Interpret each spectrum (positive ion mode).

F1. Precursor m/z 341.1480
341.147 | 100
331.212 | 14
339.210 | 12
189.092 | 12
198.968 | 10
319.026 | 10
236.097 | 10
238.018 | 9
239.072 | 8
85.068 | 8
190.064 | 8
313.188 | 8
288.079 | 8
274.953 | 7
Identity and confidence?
Tentative composition C17H22N2NaO4+. This scan alone may not settle the call. RT = 193 s

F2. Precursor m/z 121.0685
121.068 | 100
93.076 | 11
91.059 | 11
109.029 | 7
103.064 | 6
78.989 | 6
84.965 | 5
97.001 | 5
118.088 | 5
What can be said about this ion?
Likely formula C5H12OS ([M+H]+, ion C5H13OS+). RT = 144 s

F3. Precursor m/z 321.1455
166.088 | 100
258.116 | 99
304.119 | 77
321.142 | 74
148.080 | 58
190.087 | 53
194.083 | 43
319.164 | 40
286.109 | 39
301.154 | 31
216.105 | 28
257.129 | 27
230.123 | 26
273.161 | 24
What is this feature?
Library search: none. No formula scored well. Losses from the precursor: NH3 to 304.119, H2O + NH3 to 286.109, CH2O2 + H2O to 257.129. RT = 194 s

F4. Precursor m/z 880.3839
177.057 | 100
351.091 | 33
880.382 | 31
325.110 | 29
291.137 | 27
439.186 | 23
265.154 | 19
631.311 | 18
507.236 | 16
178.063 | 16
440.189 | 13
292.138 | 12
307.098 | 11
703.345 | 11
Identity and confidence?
Likely formula C48H54N4O12 ([M+H]+, ion C48H55N4O12+). What was isolated is the M+1 isotope of that ion. RT = 246 s

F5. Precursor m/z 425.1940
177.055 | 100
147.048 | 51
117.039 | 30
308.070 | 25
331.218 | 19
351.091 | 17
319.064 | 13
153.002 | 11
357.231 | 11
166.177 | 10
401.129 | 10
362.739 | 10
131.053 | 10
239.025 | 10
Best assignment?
Tentative composition C25H29O6+. This scan alone may not settle the call. RT = 247 s

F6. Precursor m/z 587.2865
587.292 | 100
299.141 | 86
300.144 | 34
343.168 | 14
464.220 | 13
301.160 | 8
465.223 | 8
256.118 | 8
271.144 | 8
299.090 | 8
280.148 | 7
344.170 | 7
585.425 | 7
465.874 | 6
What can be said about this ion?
Fragment formulas: 343.168 C24H23O2+, 301.160 C22H21O+, 299.141 C17H19N2O3+. Tentative composition C33H39N4O6+. Class: Tetrapyrroles and derivatives. RT = 274 s

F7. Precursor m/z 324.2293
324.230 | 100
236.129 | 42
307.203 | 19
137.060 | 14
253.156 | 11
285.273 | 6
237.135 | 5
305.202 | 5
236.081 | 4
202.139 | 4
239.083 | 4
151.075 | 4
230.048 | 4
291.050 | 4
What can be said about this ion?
Likely formula C17H29N3O3 ([M+H]+, ion C17H30N3O3+). This scan alone may not settle the call. RT = 34 s

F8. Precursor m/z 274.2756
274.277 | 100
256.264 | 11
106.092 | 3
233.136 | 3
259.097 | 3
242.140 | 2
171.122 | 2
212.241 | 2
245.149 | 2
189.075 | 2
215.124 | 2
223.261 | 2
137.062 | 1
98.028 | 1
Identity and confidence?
Tentative composition C16H36NO2+. RT = 274 s

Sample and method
Sample origin: Homo sapiens
Mass spectrometer: impact
Run details: extract: ethanol-water (9:1); time: day 6; material: feces; method: C18 reverse phase, ESI positive, Maxis Impact HD; clinical group: healthy
Title: Malawi Legume Study
